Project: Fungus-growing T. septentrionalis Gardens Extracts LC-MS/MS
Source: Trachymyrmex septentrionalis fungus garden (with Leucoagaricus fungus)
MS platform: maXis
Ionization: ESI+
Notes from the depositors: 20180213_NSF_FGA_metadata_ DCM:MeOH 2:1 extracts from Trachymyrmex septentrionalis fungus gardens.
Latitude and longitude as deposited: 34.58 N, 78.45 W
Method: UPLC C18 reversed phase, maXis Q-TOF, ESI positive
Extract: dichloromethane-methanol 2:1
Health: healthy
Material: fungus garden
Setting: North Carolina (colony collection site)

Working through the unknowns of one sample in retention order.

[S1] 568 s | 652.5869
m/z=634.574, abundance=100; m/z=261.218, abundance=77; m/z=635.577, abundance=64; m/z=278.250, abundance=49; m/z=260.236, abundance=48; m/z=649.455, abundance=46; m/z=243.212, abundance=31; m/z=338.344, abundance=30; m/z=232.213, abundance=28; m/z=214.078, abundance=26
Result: Tentatively the lipid Cer 40:2;O4 (C40H77NO5, [M+H]+).

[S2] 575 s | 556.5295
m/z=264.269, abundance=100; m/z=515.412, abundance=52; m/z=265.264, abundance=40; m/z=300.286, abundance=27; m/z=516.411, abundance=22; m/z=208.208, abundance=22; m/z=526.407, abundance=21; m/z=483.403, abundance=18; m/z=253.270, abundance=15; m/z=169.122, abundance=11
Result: Tentative composition C34H70NO4+. Some main peaks are unassigned, so the spectrum may be mixed.

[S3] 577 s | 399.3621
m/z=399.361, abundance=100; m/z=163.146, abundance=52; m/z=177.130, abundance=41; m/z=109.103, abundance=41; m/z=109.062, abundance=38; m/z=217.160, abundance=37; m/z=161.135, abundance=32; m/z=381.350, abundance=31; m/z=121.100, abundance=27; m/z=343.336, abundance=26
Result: Ion formula C28H47O+; adduct and structure open. Some main peaks are unassigned, so the spectrum may be mixed.

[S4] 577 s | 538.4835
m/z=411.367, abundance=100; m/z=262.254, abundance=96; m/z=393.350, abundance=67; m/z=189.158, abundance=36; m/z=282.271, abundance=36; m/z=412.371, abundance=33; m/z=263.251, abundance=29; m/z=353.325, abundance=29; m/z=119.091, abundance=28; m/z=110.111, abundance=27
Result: Tentative composition C33H64NO4+. Some main peaks are unassigned, so the spectrum may be mixed.

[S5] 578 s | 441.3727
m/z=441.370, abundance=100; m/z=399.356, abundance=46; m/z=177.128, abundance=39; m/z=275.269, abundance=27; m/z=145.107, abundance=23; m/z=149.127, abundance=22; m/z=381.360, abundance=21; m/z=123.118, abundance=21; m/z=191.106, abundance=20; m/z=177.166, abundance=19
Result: Tentative composition C30H49O2+. Some main peaks are unassigned, so the spectrum may be mixed.

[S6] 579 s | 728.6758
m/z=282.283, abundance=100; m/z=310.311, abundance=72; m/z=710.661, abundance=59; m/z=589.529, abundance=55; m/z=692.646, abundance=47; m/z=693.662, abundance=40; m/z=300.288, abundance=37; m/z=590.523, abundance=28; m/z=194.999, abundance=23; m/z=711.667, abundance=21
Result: Tentative composition C44H90NO6+.

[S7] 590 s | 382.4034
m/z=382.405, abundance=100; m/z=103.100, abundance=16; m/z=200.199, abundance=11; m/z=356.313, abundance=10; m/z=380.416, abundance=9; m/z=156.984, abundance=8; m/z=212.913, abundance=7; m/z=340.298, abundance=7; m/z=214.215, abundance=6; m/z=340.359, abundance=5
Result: Tentative composition C25H52NO+.

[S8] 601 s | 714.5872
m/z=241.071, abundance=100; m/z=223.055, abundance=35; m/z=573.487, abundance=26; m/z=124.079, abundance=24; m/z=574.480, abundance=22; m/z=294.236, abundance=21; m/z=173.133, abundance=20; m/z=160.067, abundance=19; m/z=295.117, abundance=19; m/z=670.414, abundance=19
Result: Tentative composition C41H80NO8+.

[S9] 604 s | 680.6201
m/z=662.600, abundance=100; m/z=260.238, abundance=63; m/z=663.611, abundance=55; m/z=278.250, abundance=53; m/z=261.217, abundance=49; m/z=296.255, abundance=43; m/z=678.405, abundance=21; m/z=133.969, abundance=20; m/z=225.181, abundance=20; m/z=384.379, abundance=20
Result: Tentative composition C42H82NO5+. Some main peaks are unassigned, so the spectrum may be mixed.

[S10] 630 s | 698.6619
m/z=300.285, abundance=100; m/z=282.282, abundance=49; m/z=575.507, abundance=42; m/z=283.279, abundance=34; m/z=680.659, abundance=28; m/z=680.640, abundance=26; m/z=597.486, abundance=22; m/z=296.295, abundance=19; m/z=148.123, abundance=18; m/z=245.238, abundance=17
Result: Tentative composition C43H88NO5+. Some main peaks are unassigned, so the spectrum may be mixed.

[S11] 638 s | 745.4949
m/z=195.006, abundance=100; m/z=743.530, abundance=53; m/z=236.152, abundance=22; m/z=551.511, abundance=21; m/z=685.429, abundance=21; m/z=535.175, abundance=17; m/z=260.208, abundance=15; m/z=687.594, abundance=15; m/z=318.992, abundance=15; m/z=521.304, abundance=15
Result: Tentative composition C38H75NaO10P+. This scan alone may not settle the call.

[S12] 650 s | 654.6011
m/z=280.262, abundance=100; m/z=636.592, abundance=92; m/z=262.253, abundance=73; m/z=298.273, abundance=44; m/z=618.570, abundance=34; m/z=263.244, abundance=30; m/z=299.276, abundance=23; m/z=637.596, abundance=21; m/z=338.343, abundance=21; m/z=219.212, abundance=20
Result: C40H80NO5+; most likely C40H79NO5 as [M+H]+. No structure assigned. Confidence 0.99.
Fragment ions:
  m/z 636.592 C40H78NO4+ (loss of H2O)
  m/z 338.343 C22H44NO+
  m/z 298.273 C18H36NO2+
  m/z 280.262 C18H34NO+
  m/z 262.253 C18H32N+
  m/z 219.212 C16H27+

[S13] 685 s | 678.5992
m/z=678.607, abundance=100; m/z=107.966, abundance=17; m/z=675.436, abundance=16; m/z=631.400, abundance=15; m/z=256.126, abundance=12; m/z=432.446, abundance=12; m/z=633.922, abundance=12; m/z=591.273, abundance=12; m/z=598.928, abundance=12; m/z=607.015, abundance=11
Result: Tentative composition C40H81NNaO5+. Another ion of the same compound would help confirm this.

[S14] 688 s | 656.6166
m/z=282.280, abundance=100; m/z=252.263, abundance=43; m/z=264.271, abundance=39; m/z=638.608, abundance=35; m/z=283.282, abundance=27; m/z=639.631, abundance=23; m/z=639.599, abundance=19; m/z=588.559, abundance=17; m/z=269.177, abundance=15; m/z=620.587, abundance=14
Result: Tentatively the lipid Cer 40:0;O4 (C40H81NO5, [M+H]+).

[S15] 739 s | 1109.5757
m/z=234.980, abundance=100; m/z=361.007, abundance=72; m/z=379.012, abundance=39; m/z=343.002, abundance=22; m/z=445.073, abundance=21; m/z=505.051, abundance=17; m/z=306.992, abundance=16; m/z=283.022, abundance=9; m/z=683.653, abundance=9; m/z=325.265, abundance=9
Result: Tentative composition C59H85N2O18+. Confidence 0.69.
Structure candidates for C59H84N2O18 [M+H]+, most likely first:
  Candicidin, CC1C=CC=CC=CC=CC=CC=CC=CC(OC2OC(C)C(O)C(N)C2O)CC(O)C(C(=O)O)C(O)CC(=O)CC(O)CC(O)CC(O)CC(=O)CCCC(=O)CC(=O)OC1C(C)CC(C)C(O)CC(=O)c1ccc(N)cc1, p=0.49
  not listed, p=0.51
Fragment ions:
  m/z 325.265 C22H33N2+
  m/z 306.992 C9H7O12+
  m/z 283.022 C10H7N2O8+

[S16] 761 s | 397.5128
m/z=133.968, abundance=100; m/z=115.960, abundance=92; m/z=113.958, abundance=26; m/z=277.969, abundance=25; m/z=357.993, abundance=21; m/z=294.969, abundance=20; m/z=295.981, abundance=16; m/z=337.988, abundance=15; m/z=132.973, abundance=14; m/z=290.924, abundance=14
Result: Likely inorganic or metal-containing ion. This scan alone may not settle the call. Confidence 0.50.
